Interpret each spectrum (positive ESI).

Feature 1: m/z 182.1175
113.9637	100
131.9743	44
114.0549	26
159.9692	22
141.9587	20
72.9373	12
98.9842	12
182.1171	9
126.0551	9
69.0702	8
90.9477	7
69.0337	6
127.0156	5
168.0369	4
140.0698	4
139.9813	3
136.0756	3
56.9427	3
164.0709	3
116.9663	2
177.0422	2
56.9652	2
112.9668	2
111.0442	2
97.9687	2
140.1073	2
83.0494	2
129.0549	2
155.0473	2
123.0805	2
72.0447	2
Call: The ion is C10H16NO2+. May be an in-source fragment. Much of the strong signal is not assigned to this ion. tR 3.2 min.

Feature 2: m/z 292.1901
292.1903	100	C17H26NO3+ (precursor)
86.0965	46	C5H12N+
180.1019	29	C10H14NO2+
120.0808	20	C8H10N+
230.1543	7	C15H20NO+ (C2H6O2 lost)
69.0701	4	C5H9+
72.0812	3	C4H10N+
269.0497	3
178.0864	3	C10H12NO2+
84.0809	3	C5H10N+
81.0700	3	C6H9+
121.0648	2	C8H9O+
95.0853	2	C7H11+
70.0656	2	C4H8N+
251.0398	2
146.0604	2
93.0698	2
105.0697	1
107.0855	1
133.1012	1
162.0909	1
91.0542	1
135.0801	1
163.0755	1
245.1289	1
110.0711	1
245.0716	1
60.0448	1
109.0645	1
107.0492	1
55.0547	1
121.1009	1
191.1435	1
239.1268	1
257.1391	1
56.0500	1
Call: Ion formula probably C17H26NO3+. This ion alone may not settle the call. tR 3.2 min.

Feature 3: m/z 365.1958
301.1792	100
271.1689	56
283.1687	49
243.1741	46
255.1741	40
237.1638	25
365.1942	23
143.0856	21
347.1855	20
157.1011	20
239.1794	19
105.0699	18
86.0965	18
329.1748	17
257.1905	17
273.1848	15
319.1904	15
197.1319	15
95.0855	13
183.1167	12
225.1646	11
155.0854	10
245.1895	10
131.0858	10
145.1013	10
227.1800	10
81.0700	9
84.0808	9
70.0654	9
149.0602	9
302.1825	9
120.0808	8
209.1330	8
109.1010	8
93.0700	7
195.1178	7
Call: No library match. Ranked ion formulas (unconfirmed): C21H25N4O2+, score 0.10. Neutral losses: H2O to 347.1855, 2 H2O to 329.1748, CH2O2 to 319.1904, CH2O2 + H2O to 301.1792. Small ions: 157.1011 C12H13+, 155.0854 C12H11+, 145.1013 C11H13+, 143.0856 C11H11+, 131.0858 C10H11+, 120.0808 C8H10N+, 109.1010 C8H13+, 105.0699 C8H9+, 95.0855 C7H11+, 93.0700 C7H9+, 86.0965 C5H12N+, 84.0808 C5H10N+, 81.0700 C6H9+, 70.0654 C4H8N+. tR 3.2 min.

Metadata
Source: Mus musculus
Instrument: Q Exactive
Preparation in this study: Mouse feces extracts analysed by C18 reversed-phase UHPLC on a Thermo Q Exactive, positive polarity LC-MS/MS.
Medium: normal chow diet
Material: feces
Genotype: wild type
Data set: SEED - Fpr1
